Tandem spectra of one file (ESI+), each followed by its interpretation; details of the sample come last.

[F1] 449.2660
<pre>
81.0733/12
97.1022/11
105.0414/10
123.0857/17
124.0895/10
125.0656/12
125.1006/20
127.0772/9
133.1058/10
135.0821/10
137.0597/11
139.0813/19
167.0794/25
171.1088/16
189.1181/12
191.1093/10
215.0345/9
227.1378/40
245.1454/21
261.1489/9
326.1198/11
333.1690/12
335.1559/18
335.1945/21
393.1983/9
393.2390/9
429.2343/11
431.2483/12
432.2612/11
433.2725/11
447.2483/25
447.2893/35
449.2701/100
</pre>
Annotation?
Fragments with one fitting formula: 127.0772 C7H11O2+, 97.1022 C7H13+. Formula: undetermined. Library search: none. Retention 4.3 min.

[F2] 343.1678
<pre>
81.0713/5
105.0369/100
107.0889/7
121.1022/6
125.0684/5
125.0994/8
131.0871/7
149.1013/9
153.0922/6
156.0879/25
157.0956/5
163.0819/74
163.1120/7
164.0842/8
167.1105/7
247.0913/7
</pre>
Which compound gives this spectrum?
Fragments with one fitting formula: 121.1022 C9H13+, 81.0713 C6H9+. Formula: undetermined. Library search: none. Retention 4.9 min.

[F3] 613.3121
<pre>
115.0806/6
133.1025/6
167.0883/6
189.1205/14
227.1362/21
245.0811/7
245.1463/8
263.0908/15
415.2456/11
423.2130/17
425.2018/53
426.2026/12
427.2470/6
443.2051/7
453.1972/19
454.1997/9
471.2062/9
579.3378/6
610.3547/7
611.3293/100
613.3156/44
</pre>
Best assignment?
Best ion formula, uncertain: C29H48NaO12+. The selected precursor is its M+2 isotope peak. Retention 5.7 min.

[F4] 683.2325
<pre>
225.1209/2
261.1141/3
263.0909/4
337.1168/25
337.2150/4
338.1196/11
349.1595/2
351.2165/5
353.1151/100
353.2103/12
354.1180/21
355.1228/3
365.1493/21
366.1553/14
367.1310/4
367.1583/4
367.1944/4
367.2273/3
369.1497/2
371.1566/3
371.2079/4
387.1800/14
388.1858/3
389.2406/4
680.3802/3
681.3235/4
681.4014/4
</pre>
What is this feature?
Formula candidates: C35H39O14+ (score 0.16, explains 91%). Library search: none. Retention 5.3 min.

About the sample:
Organism or sample type: Homo sapiens
MS platform: maXis
Preparation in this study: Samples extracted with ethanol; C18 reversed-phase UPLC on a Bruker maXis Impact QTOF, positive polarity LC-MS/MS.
Clinical group: healthy late preterm infant
Method: C18 RP-UPLC maXis Impact positive mode
Material: skin swab
Accession: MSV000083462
